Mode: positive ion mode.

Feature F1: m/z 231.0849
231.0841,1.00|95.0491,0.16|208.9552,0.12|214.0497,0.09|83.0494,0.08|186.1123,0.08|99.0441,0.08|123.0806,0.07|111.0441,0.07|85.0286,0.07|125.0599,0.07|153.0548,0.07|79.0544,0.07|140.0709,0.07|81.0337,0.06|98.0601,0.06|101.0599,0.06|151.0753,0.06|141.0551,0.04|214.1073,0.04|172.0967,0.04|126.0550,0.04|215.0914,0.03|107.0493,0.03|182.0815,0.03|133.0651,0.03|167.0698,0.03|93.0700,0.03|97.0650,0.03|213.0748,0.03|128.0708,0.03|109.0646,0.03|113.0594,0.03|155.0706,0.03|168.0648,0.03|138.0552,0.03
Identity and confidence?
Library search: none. No formula scored well. Small ions: 155.0706 C8H11O3+, 141.0551 C7H9O3+, 140.0709 C7H10NO2+, 93.0700 C7H9+, 85.0286 C4H5O2+, 83.0494 C5H7O+, 79.0544 C6H7+. RT = 1.9 min

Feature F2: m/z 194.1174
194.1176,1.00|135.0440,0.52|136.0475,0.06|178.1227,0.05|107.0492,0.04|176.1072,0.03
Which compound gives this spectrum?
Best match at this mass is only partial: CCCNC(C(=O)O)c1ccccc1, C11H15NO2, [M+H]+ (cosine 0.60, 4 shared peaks). No formula scored well. RT = 1.9 min

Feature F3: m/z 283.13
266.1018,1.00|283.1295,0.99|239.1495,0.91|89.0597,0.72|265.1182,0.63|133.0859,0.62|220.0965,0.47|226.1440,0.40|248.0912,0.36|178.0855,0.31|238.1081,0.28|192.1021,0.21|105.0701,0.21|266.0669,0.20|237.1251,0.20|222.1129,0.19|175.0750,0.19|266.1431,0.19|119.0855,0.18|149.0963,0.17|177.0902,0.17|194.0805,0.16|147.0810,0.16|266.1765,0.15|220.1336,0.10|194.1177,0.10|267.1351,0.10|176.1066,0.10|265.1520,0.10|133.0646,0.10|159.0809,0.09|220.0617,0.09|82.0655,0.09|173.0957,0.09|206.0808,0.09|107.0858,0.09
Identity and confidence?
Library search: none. No formula scored well. Small ions: 149.0963 C10H13O+, 119.0855 C9H11+, 107.0858 C8H11+, 105.0701 C8H9+, 89.0597 C4H9O2+, 82.0655 C5H8N+. Often a marker: 89.0597 (polyethylene glycol unit); isomers are possible. RT = 1.9 min

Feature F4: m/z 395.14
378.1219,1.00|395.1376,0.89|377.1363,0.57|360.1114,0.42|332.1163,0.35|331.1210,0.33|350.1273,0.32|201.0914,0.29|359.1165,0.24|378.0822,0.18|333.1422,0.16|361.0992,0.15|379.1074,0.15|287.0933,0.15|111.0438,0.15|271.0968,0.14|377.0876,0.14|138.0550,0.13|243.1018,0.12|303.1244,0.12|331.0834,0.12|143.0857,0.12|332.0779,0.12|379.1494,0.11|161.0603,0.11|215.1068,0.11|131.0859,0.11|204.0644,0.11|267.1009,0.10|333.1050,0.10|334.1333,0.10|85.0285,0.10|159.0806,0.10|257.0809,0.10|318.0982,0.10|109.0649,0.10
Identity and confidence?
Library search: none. No formula scored well. Small ions: 143.0857 C11H11+, 131.0859 C10H11+, 85.0285 C4H5O2+. RT = 2.0 min

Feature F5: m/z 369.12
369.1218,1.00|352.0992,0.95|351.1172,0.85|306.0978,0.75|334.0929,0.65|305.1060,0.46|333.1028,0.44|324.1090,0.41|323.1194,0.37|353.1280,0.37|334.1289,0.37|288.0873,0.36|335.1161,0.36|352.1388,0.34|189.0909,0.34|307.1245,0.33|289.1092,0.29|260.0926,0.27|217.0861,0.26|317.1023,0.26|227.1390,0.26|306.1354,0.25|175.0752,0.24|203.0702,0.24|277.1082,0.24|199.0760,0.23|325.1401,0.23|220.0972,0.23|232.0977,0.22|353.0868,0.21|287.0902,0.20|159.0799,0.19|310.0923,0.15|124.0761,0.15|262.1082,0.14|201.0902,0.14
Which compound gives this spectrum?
Reads as metal adduct ion. RT = 2.0 min

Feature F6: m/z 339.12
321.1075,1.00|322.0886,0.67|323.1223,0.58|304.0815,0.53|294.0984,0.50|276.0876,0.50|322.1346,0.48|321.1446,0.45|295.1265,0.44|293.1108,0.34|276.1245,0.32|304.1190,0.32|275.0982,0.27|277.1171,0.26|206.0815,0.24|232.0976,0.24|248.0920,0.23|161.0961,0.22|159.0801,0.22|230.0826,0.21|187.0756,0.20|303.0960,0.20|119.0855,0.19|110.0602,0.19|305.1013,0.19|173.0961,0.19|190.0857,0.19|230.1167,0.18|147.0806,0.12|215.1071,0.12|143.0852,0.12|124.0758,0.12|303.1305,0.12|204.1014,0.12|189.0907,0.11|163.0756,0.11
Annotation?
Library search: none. No formula scored well. Small ions: 143.0852 C11H11+, 119.0855 C9H11+. RT = 2.0 min

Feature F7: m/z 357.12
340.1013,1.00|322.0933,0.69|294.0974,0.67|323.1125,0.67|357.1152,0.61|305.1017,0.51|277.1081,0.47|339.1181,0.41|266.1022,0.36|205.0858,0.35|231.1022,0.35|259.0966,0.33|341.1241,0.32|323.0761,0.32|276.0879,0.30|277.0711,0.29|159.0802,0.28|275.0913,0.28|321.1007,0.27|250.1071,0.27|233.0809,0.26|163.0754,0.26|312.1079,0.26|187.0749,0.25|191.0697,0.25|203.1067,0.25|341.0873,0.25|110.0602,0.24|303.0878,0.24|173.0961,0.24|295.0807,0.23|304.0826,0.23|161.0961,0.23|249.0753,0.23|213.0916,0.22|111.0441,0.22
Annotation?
Reads as calcium adduct ion (CaC13H23N3O6+). RT = 2.0 min

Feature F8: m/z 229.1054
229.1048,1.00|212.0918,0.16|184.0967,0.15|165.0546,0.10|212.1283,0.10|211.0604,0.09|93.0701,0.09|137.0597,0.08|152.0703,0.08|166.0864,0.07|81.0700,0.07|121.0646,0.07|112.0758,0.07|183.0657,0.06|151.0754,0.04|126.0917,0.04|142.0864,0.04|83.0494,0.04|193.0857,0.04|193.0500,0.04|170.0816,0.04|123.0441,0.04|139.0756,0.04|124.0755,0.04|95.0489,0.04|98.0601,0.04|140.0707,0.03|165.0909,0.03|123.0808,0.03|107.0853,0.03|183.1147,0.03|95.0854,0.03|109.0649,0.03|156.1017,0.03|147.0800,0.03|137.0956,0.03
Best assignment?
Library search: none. No formula scored well. Small ions: 170.0816 C8H12NO3+, 126.0917 C7H12NO+, 123.0808 C8H11O+, 107.0853 C8H11+, 95.0854 C7H11+, 93.0701 C7H9+, 83.0494 C5H7O+, 81.0700 C6H9+. RT = 2.0 min

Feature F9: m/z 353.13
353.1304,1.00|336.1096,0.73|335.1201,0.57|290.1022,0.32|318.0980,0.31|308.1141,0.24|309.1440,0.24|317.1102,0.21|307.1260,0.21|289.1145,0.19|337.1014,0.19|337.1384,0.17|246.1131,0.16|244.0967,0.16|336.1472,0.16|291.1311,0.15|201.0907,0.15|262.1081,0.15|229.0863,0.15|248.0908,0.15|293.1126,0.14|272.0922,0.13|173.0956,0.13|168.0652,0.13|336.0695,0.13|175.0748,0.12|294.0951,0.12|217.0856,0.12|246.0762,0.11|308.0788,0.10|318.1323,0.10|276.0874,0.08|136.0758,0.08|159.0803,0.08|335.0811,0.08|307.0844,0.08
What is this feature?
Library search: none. No formula scored well. RT = 2.0 min

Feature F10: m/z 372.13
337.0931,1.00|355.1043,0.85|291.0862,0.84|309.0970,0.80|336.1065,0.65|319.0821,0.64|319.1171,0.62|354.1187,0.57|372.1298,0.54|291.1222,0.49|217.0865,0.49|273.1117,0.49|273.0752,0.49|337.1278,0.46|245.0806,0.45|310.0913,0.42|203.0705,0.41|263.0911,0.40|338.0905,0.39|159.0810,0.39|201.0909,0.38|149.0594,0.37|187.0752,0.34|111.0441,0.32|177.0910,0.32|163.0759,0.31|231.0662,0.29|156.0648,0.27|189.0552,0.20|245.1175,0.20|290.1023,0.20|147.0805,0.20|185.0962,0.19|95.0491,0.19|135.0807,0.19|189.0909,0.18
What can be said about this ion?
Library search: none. No formula scored well. Small ions: 135.0807 C9H11O+. RT = 2.0 min

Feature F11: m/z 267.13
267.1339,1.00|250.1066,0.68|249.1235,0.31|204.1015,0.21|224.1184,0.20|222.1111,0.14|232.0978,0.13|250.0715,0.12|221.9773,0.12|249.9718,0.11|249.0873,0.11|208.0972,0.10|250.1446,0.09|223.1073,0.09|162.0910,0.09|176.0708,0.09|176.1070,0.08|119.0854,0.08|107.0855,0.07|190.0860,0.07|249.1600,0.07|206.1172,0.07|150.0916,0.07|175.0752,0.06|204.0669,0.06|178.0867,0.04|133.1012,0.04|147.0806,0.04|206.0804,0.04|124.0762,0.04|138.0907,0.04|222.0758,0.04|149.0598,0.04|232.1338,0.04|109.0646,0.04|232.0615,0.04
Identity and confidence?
Reads as calcium adduct ion (CaC10H27O3S+). RT = 2.1 min

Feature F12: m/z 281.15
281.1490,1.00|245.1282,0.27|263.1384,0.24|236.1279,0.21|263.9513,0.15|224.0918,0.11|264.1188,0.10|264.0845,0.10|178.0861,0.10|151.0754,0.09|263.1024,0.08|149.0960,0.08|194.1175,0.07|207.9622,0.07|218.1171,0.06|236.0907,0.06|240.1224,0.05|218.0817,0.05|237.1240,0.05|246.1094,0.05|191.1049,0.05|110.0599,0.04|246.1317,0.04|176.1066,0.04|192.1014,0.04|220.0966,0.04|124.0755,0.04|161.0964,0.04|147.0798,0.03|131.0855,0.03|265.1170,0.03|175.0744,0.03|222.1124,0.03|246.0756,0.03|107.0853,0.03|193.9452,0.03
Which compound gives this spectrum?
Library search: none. No formula scored well. Small ions: 131.0855 C10H11+, 107.0853 C8H11+. RT = 2.1 min

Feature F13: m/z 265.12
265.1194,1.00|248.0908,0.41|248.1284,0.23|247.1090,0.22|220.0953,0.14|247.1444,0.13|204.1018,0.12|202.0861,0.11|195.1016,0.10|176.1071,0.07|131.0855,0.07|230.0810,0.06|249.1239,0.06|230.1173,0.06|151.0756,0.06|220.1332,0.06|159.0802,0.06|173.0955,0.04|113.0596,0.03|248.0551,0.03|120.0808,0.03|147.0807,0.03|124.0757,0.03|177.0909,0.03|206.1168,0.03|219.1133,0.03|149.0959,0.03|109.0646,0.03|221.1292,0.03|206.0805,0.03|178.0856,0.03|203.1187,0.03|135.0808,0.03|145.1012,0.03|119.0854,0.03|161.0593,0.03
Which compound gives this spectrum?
Reads as calcium adduct ion (CaC10H22N2O2Na+). RT = 2.1 min

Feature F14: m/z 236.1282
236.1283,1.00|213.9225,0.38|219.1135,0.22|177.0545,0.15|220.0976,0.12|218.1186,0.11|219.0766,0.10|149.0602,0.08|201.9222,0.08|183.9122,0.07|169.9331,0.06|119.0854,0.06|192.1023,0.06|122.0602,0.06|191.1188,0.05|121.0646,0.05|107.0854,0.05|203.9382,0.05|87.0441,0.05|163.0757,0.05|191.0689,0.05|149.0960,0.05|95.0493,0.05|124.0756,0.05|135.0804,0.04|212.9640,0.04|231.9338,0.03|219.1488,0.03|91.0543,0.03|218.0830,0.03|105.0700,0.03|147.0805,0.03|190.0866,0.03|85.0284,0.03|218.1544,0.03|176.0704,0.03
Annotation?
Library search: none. No formula scored well. Small ions: 119.0854 C9H11+, 107.0854 C8H11+, 105.0700 C8H9+, 91.0543 C7H7+, 87.0441 C4H7O2+, 85.0284 C4H5O2+. RT = 2.1 min

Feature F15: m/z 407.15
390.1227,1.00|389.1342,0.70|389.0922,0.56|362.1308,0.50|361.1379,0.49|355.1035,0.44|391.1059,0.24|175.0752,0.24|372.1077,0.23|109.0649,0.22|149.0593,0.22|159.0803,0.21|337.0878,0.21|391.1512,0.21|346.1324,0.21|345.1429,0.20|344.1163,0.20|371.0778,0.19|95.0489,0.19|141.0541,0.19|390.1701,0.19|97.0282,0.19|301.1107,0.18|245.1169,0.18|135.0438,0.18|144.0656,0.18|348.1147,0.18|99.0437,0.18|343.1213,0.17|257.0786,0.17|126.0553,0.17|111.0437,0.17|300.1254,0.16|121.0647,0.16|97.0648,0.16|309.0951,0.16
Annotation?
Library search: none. No formula scored well. Small ions: 144.0656 C6H10NO3+, 126.0553 C6H8NO2+. RT = 2.1 min

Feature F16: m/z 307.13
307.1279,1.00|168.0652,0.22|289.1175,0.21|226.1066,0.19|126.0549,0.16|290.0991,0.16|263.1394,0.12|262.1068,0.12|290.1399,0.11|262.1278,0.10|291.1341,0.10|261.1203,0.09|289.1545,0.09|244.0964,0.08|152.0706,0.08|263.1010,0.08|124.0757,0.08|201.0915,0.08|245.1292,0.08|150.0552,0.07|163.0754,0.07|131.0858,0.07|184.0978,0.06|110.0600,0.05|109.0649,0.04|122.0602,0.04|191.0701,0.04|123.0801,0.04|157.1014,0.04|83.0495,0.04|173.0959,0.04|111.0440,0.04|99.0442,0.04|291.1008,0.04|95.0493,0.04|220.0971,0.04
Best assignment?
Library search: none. No formula scored well. Small ions: 157.1014 C12H13+, 131.0858 C10H11+, 83.0495 C5H7O+. RT = 2.1 min

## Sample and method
Source given for the study: environmental samples
MS platform: Q Exactive
Preparation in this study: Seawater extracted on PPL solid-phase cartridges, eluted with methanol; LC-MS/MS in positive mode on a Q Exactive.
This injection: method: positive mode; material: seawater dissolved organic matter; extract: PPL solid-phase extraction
Project: Marine DOM Hawaii K-Bay Survey
